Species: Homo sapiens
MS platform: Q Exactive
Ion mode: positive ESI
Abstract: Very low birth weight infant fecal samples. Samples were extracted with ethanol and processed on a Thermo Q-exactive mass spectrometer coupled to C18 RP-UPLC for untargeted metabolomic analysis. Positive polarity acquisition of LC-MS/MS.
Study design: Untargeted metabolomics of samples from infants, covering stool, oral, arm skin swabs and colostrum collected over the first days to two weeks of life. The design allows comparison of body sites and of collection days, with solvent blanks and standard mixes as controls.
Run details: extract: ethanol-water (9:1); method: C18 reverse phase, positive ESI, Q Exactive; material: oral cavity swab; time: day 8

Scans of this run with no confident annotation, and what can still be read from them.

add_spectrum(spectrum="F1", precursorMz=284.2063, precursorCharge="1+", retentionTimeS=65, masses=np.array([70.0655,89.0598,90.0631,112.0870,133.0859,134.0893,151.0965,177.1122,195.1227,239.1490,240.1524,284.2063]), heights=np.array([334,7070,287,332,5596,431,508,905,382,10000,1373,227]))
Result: Tentatively 3,6,9,12,15-Pentaoxaheptadecan-1-ol, CCOCCOCCOCCOCCOCCO (C12H26O6, [M+NH4]+). (p = 0.55).
Candidates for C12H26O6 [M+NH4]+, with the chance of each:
  3,6,9,12,15-Pentaoxaheptadecan-1-ol, CCOCCOCCOCCOCCOCCO, p=55%
  something else, p=45%
Assigned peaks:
  284.2063 = C12H30NO6+ precursor
  239.1490 = C10H23O6+ (C2H7N lost)
  151.0965 = C6H15O4+
  133.0859 = C6H13O3+
  89.0598 = C4H9O2+

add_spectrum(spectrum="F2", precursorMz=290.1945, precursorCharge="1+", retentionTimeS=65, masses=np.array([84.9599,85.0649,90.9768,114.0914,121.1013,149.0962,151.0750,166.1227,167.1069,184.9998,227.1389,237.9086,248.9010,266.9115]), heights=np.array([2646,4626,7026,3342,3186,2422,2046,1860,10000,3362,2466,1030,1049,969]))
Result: Ion formula probably C14H28NO5+. This scan alone may not settle the call. Much of the strong signal is not assigned to this ion.

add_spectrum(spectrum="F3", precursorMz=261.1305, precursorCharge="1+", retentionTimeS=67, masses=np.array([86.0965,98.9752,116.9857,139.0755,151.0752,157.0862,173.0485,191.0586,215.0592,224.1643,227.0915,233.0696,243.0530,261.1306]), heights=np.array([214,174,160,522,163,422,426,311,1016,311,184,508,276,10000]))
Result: Likely calcium adduct ion: CaC10H25N2OS+. (p = 0.58)

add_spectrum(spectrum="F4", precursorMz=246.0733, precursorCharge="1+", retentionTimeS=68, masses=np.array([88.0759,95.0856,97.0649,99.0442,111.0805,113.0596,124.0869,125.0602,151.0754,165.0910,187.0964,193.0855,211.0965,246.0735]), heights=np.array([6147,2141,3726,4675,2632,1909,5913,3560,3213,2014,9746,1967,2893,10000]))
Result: Ion formula probably C11H13NNaO4+. This scan alone may not settle the call. (p = 0.84).
Assigned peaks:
  246.0735 = C11H13NNaO4+ precursor
  193.0855 = C11H13O3+ (NNaO lost)
  165.0910 = C10H13O2+ (CNNaO2 lost)
  151.0754 = C9H11O2+ (C2H2NNaO2 lost)
  125.0602 = C7H9O2+
  113.0596 = C6H9O2+
  111.0805 = C7H11O+
  99.0442 = C5H7O2+
  97.0649 = C6H9O+
  95.0856 = C7H11+
  88.0759 = C4H10NO+

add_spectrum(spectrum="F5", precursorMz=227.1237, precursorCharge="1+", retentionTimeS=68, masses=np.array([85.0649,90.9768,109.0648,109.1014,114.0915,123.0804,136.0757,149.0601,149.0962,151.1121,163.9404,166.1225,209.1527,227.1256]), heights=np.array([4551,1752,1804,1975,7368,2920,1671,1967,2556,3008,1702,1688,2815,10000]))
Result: Ion formula probably C10H20NaO4+. The call may need more than this one scan. (p = 0.68).
Assigned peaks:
  227.1256 = C10H20NaO4+ precursor
  151.1121 = C10H15O+ (H5NaO3 lost)
  149.0962 = C10H13O+ (H7NaO3 lost)
  123.0804 = C8H11O+
  109.1014 = C8H13+
  109.0648 = C7H9O+
  85.0649 = C5H9O+

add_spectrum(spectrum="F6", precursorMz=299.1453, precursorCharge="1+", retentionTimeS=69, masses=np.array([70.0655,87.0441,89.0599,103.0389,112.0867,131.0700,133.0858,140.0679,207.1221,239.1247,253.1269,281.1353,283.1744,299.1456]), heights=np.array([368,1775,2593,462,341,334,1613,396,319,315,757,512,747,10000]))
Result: Losses from the precursor: H2O to 281.1353, C2H4O2 to 239.1247. Ranked ion formulas (unconfirmed): C10H23N2O8+ (score 0.73, explains 76%). Top candidate: [M+H]+ of C10H22N2O8. Assuming C10H23N2O8+: assigned ions: 281.1353 C10H21N2O7+, 239.1247 C8H19N2O6+, 207.1221 C9H19O5+, 133.0858 C6H13O3+, 131.0700 C6H11O3+, 103.0389 C4H7O3+, 89.0599 C4H9O2+, 87.0441 C4H7O2+, 70.0655 C4H8N+.

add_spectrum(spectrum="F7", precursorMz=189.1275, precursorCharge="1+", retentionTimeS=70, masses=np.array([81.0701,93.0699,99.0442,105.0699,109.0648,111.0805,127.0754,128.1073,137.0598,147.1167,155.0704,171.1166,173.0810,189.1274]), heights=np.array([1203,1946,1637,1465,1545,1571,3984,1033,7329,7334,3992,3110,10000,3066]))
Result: Ion formula probably C13H17O+. Much of the strong signal is not assigned to this ion.

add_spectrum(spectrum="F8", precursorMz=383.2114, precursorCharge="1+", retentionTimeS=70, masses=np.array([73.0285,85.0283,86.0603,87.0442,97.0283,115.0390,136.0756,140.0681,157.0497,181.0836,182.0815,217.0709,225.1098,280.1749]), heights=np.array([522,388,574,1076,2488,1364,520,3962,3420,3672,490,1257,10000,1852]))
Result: By mass alone: 115.0390 C5H7O3+, 87.0442 C4H7O2+, 86.0603 C4H8NO+, 73.0285 C3H5O2+.

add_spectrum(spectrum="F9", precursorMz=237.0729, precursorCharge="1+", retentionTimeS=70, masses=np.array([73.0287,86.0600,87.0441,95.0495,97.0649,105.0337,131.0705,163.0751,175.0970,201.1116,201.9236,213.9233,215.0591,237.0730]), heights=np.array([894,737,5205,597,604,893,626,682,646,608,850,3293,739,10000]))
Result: C10H14NaO5+; most likely C10H14O5 as [M+Na]+. No structure assigned. This scan alone may not settle the call. (p = 0.72).
Assigned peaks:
  237.0730 = C10H14NaO5+ precursor
  163.0751 = C10H11O2+ (H3NaO3 lost)
  131.0705 = C6H11O3+
  105.0337 = C7H5O+
  97.0649 = C6H9O+
  95.0495 = C6H7O+
  87.0441 = C4H7O2+
  73.0287 = C3H5O2+

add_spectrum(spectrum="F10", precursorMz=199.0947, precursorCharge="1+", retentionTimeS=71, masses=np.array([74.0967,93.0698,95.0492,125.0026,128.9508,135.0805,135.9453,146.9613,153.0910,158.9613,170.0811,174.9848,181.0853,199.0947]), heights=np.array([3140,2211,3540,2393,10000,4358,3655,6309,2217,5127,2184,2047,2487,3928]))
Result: Ion formula probably C8H16NaO4+. Another ion of the same compound would help confirm this. Much of the strong signal is not assigned to this ion.

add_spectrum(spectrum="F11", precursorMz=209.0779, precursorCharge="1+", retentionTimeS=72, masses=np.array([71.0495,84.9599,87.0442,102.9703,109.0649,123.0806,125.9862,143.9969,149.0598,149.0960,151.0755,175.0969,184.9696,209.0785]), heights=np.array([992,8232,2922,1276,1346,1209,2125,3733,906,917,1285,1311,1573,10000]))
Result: The ion is C9H14NaO4+. Another ion of the same compound would help confirm this. Much of the strong signal is not assigned to this ion.

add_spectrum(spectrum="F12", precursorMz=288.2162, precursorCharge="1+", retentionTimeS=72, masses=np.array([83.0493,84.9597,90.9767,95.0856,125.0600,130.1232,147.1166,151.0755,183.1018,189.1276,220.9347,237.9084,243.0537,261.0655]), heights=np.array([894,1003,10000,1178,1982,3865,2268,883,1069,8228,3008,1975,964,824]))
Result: Ion formula probably C15H30NO4+. This scan alone may not settle the call. (p = 0.73).
Assigned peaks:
  189.1276 = C13H17O+ (C2H13NO3 lost)
  151.0755 = C9H11O2+
  147.1166 = C11H15+
  130.1232 = C7H16NO+
  125.0600 = C7H9O2+
  95.0856 = C7H11+
  83.0493 = C5H7O+

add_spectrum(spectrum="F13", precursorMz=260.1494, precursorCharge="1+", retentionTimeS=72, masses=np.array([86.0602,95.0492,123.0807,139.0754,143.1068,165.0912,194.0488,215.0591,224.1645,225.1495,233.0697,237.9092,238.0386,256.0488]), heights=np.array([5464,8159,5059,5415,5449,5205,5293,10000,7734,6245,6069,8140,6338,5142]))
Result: Ion formula probably C12H22NO5+. This scan alone may not settle the call. (p = 0.81).
Assigned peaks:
  165.0912 = C10H13O2+ (C2H9NO3 lost)
  143.1068 = C8H15O2+
  139.0754 = C8H11O2+
  123.0807 = C8H11O+
  95.0492 = C6H7O+
  86.0602 = C4H8NO+

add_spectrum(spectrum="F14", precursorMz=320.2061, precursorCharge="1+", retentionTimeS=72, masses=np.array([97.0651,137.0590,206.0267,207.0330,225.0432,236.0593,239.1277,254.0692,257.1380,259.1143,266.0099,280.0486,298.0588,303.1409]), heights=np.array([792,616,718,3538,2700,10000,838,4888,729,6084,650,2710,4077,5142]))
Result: Ion formula probably C15H30NO6+. Another ion of the same compound would help confirm this. Much of the strong signal is not assigned to this ion.

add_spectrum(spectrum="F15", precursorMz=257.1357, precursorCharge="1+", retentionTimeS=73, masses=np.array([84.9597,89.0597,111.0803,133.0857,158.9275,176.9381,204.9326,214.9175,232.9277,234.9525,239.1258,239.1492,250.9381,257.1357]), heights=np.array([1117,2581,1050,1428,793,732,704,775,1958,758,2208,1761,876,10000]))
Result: Losses from the precursor: H2O to 239.1258. By mass alone: 89.0597 C4H9O2+. Often a marker: 89.0597 (polyethylene glycol unit); isomers are possible.
